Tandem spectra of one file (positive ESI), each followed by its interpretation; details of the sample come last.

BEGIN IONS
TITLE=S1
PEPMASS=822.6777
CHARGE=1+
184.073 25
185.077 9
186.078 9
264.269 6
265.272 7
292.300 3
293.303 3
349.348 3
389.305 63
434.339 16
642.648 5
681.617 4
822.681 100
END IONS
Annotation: Tentative composition C45H94N2O8P+. What was isolated is the M+1 isotope of that ion. (p = 0.73). Retention time: 1220 s.

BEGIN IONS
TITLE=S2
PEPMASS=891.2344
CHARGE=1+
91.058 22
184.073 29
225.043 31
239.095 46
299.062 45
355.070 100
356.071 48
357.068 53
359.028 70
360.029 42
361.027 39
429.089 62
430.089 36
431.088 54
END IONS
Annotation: Reads as siloxane background ion. (p = 0.95). Retention time: 1228 s.

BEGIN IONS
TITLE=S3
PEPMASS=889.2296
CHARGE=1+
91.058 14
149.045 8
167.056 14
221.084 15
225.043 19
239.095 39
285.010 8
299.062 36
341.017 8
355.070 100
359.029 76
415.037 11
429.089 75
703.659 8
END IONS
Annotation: Reads as siloxane background ion. (p = 0.95). Retention time: 1229 s.

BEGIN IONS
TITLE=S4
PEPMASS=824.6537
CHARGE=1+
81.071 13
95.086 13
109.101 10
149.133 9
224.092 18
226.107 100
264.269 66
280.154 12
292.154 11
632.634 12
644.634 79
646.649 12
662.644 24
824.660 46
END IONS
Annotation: Fragments with one fitting formula: 149.133 C11H17+, 109.101 C8H13+. Retention time: 1238 s.

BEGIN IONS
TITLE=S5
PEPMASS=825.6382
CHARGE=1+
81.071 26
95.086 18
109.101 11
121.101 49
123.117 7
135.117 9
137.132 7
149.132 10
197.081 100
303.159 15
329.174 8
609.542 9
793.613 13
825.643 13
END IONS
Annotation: Losses from the precursor: CH4O to 793.613. Fragments with one fitting formula: 149.132 C11H17+, 137.132 C10H17+, 135.117 C10H15+, 123.117 C9H15+, 121.101 C9H13+, 109.101 C8H13+. Retention time: 1249 s.

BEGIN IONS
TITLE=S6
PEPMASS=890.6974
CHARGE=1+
72.081 8 C4H10N+
89.108 5
90.092 29 C4H12NO+
184.074 14
417.336 100 C27H45O3+
474.371 26
705.579 5 C40H82O7P+
749.680 6 C51H89O3+
802.937 5
END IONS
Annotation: Tentative composition C53H97NO7P+. Class: Glycerophospholipids. (p = 0.74). Retention time: 1258 s.

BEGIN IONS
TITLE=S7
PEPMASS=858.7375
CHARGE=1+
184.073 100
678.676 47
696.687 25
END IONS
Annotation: Losses from the precursor: C6H10O5 to 696.687, C6H12O6 to 678.676. Retention time: 1260 s.

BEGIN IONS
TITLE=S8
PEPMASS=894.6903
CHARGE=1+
86.096 16 C5H12N+
146.982 25 C2H5NaO4P+
184.073 24
689.644 7 C45H85O4+
711.626 36
835.619 58 C47H89NaO8P+ (C3H9N lost)
894.693 100 C50H98NNaO8P+ (precursor)
END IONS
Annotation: Ion C50H98NNaO8P+, likely [M+Na]+ of C50H98NO8P; structure open. This scan alone may not settle the call. (p = 0.74). Retention time: 1262 s.

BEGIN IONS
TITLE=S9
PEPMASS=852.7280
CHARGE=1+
184.073 12
278.284 4 C19H36N+
280.299 5 C19H38N+
292.300 41 C20H38N+
320.331 20 C22H42N+
398.401 6
660.665 16 C44H86NO2+
672.666 100 C45H86NO2+
674.682 15 C45H88NO2+
690.676 32 C45H88NO3+
852.727 22 C51H98NO8+ (precursor)
END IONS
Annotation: Likely the lipid HexCer 45:2;O2 (C51H97NO8, [M+H]+). (p = 0.71). Retention time: 1263 s.

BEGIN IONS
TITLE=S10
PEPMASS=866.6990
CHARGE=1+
81.071 7 C6H9+
95.086 7 C7H11+
109.102 6 C8H13+
164.009 6
184.073 76
207.999 24
367.321 48 C23H43O3+
393.336 100 C25H45O3+
395.356 8
421.368 61 C27H49O3+
446.340 17
474.369 25 C26H53NO4P+
681.581 18
725.684 40
END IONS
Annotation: Tentative composition C51H97NO7P+. (p = 0.76). Retention time: 1273 s.

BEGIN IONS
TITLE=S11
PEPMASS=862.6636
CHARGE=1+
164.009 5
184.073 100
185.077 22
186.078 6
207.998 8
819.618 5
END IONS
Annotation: Tentative composition C51H93NO7P+. Retention time: 1275 s.

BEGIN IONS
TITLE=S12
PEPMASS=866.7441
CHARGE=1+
184.073 22
308.332 7 C21H42N+
320.331 59 C22H42N+
367.320 7 C23H43O3+
384.384 8 C24H50NO2+
393.336 29 C25H45O3+
421.366 6 C27H49O3+
474.370 8
500.388 5
674.682 16 C45H88NO2+
681.575 7
686.681 100 C46H88NO2+
688.697 15 C46H90NO2+
704.692 27 C46H90NO3+
END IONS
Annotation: Likely the lipid HexCer 46:2;O2 (C52H99NO8, [M+H]+). (p = 0.70). Retention time: 1276 s.

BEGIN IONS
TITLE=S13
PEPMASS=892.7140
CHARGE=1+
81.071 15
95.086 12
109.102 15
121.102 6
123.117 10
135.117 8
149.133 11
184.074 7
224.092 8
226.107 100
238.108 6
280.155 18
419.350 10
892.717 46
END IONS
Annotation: Fragments with one fitting formula: 149.133 C11H17+, 135.117 C10H15+, 123.117 C9H15+. Retention time: 1281 s.

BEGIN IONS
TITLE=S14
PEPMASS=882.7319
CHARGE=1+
81.071 10 C6H9+
95.086 9 C7H11+
109.102 7 C8H13+
121.101 5 C9H13+
123.117 5 C9H15+
135.117 4 C10H15+
149.133 6 C11H17+
184.073 12
197.081 100 C10H13O4+
END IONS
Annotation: [M+NH4]+ of C59H92O4, probably Ubiquinol, COc1c(O)c(C)c(CC=C(C)CCC=C(C)CCC=C(C)CCC=C(C)CCC=C(C)CCC=C(C)CCC=C(C)CCC=C(C)CCC=C(C)CCC=C(C)C)c(O)c1OC. (p = 0.73). Retention time: 1286 s.
Chance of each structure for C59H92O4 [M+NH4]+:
- Ubiquinol, COc1c(O)c(C)c(CC=C(C)CCC=C(C)CCC=C(C)CCC=C(C)CCC=C(C)CCC=C(C)CCC=C(C)CCC=C(C)CCC=C(C)CCC=C(C)C)c(O)c1OC (73%)
- none of these (27%)

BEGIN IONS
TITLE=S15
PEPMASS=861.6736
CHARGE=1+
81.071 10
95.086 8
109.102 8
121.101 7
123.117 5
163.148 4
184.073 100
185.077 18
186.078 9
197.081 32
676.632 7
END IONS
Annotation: Fragments with one fitting formula: 121.101 C9H13+, 109.102 C8H13+. Retention time: 1294 s.

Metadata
Species: Mus musculus
Instrument: Q Exactive
Genotype: wild type
Material: whole brain
Extract: chloroform lipid extract, 3x diluted
Title: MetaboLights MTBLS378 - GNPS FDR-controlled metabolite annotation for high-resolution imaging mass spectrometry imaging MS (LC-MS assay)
